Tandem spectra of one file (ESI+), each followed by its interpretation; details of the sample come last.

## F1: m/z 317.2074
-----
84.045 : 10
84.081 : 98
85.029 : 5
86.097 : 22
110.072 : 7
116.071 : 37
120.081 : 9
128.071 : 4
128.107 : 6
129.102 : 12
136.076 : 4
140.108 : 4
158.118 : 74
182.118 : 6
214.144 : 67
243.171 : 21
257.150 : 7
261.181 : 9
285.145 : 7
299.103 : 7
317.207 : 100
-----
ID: Ranked ion formulas (unconfirmed): C15H29N2O5+, score 0.63. Top candidate: [M+H]+ of C15H28N2O5. If C15H29N2O5+: fragment formulas: 261.181 C12H25N2O4+, 257.150 C12H21N2O4+, 243.171 C12H23N2O3+, 214.144 C11H20NO3+, 182.118 C10H16NO2+, 158.118 C8H16NO2+, 140.108 C8H14NO+, 136.076 C8H10NO+, 129.102 C6H13N2O+, 128.107 C7H14NO+, 128.071 C6H10NO2+, 120.081 C8H10N+, 116.071 C5H10NO2+, 86.097 C5H12N+, 85.029 C4H5O2+, 84.081 C5H10N+, 84.045 C4H6NO+. It comes off at 3.2 min.

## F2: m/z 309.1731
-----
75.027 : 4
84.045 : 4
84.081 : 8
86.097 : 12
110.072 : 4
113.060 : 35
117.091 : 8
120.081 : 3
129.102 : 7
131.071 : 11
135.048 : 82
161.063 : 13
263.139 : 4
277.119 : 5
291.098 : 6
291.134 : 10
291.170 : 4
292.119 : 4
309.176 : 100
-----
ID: By mass alone: 131.071 C6H11O3+, 129.102 C6H13N2O+, 117.091 C6H13O2+, 86.097 C5H12N+, 84.081 C5H10N+. It comes off at 3.2 min.

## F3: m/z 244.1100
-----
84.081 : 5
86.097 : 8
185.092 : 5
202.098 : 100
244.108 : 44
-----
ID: Ion C13H14N3O2+, likely [M+H]+ of C13H13N3O2; structure open. It comes off at 3.2 min.
Fragment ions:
- m/z 244.108 precursor
- m/z 202.098 C11H12N3O+
- m/z 84.081 C5H10N+

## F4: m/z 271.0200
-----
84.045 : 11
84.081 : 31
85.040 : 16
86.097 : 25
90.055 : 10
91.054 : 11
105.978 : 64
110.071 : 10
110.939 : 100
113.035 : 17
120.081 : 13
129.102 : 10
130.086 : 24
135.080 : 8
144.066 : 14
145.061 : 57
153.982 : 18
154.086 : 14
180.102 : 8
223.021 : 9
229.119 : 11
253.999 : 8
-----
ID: By mass alone: 113.035 C4H5N2O2+, 85.040 C3H5N2O+. It comes off at 3.2 min.

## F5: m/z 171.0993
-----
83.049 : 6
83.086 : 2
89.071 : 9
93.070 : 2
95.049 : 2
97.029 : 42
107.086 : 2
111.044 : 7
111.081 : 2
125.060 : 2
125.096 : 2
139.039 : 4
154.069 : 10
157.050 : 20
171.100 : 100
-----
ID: Ion formula C7H16NaO3+; adduct and structure open. This ion alone may not settle the call. It comes off at 3.2 min.

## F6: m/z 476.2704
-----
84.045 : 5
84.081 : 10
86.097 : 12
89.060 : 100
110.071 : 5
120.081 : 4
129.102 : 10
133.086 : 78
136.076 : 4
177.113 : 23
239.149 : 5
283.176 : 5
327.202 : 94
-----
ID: Ion C19H42NO12+, likely [M+NH4]+ of C19H38O12; structure open. It comes off at 3.3 min.
Fragment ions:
- m/z 327.202 C14H31O8+
- m/z 283.176 C12H27O7+
- m/z 239.149 C10H23O6+
- m/z 177.113 C8H17O4+
- m/z 133.086 C6H13O3+
- m/z 89.060 C4H9O2+
Chance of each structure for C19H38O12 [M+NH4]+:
- OCCOCCOCCOCCOCCOCCOCCOC1OCC(O)C(O)C1O (in silico) (14%)
- OCCOCCOCCOCCOCCOCCOCCOC1OC(CO)C(O)C1O (in silico) (3%)
- not listed (83%)

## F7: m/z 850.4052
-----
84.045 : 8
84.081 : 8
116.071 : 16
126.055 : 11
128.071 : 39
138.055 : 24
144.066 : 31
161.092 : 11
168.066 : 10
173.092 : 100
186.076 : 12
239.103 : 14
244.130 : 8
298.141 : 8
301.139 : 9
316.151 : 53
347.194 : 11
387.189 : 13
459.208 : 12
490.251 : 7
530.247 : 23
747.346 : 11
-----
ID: Ion C35H60N7O17+, likely [M+H]+ of C35H59N7O17; structure open. Class: Carboxylic acids and derivatives. It comes off at 3.3 min.
Fragment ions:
- m/z 530.247 C22H36N5O10+
- m/z 387.189 C16H27N4O7+
- m/z 301.139 C13H21N2O6+
- m/z 244.130 C10H18N3O4+
- m/z 186.076 C8H12NO4+
- m/z 173.092 C7H13N2O3+
- m/z 168.066 C8H10NO3+
- m/z 161.092 C6H13N2O3+
- m/z 144.066 C6H10NO3+
- m/z 138.055 C7H8NO2+
- m/z 128.071 C6H10NO2+
- m/z 126.055 C6H8NO2+
- m/z 116.071 C5H10NO2+
- m/z 84.081 C5H10N+
- m/z 84.045 C4H6NO+

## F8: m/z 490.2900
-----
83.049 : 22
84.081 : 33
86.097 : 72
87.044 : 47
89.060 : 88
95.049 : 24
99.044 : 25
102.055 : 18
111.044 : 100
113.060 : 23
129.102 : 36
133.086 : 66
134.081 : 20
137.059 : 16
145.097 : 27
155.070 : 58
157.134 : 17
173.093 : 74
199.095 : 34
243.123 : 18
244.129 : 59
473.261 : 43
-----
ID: By mass alone: 173.093 C7H13N2O3+, 157.134 C8H17N2O+, 155.070 C8H11O3+, 145.097 C6H13N2O2+, 134.081 C5H12NO3+, 133.086 C6H13O3+, 129.102 C6H13N2O+, 113.060 C6H9O2+, 111.044 C6H7O2+, 102.055 C4H8NO2+, 99.044 C5H7O2+, 95.049 C6H7O+, 89.060 C4H9O2+, 87.044 C4H7O2+, 86.097 C5H12N+, 84.081 C5H10N+, 83.049 C5H7O+. Ranked ion formulas (unconfirmed): C26H40N3O6+, score 0.41. It comes off at 3.3 min.

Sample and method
Source given for the study: environmental samples
Instrument: Q Exactive
Preparation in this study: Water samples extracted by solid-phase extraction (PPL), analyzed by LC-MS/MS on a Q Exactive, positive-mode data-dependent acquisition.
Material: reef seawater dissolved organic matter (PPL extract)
Extract: solid-phase extraction (PPL)
Setting: coral reef, Moorea
Data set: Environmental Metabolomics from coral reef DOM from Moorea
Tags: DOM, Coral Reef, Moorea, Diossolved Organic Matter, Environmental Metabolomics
